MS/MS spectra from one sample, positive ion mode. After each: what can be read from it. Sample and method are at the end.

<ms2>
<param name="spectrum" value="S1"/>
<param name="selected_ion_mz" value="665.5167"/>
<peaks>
<Peak mz="647.644" i="999"/>
<Peak mz="310.310" i="930" ann="C20H40NO+"/>
<Peak mz="384.325" i="602"/>
<Peak mz="275.276" i="523" ann="C20H35+"/>
<Peak mz="293.283" i="469" ann="C20H37O+"/>
<Peak mz="421.341" i="332"/>
<Peak mz="401.357" i="306" ann="C26H45N2O+"/>
<Peak mz="245.185" i="297" ann="C12H25N2O3+"/>
<Peak mz="383.400" i="231" ann="C24H51N2O+"/>
<Peak mz="97.103" i="229"/>
</peaks>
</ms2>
C37H69N4O6+; most likely C37H68N4O6 as [M+H]+. No structure assigned. A better scan would help confirm this. (p = 0.84). Eluted at 9.4 min.

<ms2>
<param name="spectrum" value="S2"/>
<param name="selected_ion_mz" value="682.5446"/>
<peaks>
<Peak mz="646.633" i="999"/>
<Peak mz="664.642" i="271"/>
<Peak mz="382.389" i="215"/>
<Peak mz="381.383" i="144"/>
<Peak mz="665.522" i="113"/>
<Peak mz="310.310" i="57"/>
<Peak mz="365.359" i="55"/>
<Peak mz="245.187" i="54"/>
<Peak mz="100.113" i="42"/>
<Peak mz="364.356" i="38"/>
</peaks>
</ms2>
Tentative composition C37H72N5O6+. Another ion of the same compound would help confirm this. Much of the strong signal is not assigned to this ion. Eluted at 9.4 min.

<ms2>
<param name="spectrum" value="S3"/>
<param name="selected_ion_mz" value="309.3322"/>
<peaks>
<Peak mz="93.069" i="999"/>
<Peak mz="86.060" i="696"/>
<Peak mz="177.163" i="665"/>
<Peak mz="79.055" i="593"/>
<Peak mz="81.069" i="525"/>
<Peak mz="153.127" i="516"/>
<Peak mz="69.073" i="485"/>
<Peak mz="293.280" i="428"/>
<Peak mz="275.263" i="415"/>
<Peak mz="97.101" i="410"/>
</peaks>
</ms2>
Low-mass fragments fit 97.101 C7H13+, 86.060 C4H8NO+, 79.055 C6H7+. No formula scored well. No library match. Eluted at 9.4 min.

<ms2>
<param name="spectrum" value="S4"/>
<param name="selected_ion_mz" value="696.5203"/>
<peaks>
<Peak mz="310.310" i="999" ann="C20H40NO+"/>
<Peak mz="660.643" i="425"/>
<Peak mz="678.596" i="345"/>
<Peak mz="696.527" i="229" ann="precursor"/>
<Peak mz="387.324" i="203" ann="C26H43O2+"/>
<Peak mz="660.612" i="181"/>
<Peak mz="661.493" i="170"/>
<Peak mz="163.075" i="169" ann="C10H11O2+"/>
<Peak mz="275.284" i="110"/>
<Peak mz="678.537" i="108"/>
</peaks>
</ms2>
Tentative composition C43H70NO6+. (p = 0.59). Eluted at 9.4 min.

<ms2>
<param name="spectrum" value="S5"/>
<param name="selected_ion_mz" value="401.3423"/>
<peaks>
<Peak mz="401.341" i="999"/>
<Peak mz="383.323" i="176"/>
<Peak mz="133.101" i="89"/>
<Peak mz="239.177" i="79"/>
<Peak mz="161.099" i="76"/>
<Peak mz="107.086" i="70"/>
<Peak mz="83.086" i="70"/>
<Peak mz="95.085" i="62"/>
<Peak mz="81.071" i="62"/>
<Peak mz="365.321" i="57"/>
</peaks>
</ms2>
Ion formula C27H45O2+; adduct and structure open. Eluted at 9.5 min.

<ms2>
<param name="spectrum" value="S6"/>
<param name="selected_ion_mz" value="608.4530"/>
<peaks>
<Peak mz="429.373" i="999" ann="C29H49O2+"/>
<Peak mz="411.360" i="368" ann="C29H47O+"/>
<Peak mz="298.313" i="118" ann="C19H40NO+"/>
<Peak mz="393.350" i="114"/>
<Peak mz="299.314" i="97"/>
<Peak mz="608.458" i="81" ann="precursor"/>
<Peak mz="310.312" i="55" ann="C20H40NO+"/>
<Peak mz="313.250" i="50"/>
<Peak mz="393.362" i="47"/>
<Peak mz="572.494" i="45"/>
</peaks>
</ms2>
C35H62NO7+; most likely C35H58O7 as [M+NH4]+. No structure assigned. (p = 0.84). Eluted at 9.5 min.

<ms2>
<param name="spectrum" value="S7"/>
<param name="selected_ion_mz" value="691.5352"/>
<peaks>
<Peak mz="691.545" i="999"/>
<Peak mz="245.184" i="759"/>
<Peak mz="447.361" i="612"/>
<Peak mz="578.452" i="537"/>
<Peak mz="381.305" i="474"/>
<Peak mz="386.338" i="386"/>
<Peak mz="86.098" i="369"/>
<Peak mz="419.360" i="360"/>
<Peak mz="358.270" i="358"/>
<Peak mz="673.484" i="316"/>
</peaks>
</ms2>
Low-mass fragments fit 86.098 C5H12N+. Possible markers: 86.098 (leucine or isoleucine immonium). No formula scored well. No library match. Eluted at 9.5 min.

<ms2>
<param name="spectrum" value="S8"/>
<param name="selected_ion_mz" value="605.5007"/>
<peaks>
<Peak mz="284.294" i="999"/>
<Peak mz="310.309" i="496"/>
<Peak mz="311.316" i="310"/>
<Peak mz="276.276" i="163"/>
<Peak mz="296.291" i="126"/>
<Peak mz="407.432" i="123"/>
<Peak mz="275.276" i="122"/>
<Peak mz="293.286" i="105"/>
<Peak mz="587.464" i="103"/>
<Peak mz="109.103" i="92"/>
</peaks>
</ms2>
Tentative composition C34H69O8+. A better scan would help confirm this. Much of the strong signal is not assigned to this ion. Eluted at 9.4 min.

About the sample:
Source given for the study: unidentified soil organisms
Instrument: TripleTOF 5600
Study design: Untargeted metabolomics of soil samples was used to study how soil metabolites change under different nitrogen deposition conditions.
Material: soil
Method: positive mode, TripleTOF 5600
Title: Nitrogen deposition soil samples
Keywords: untargeted soil metabolomics
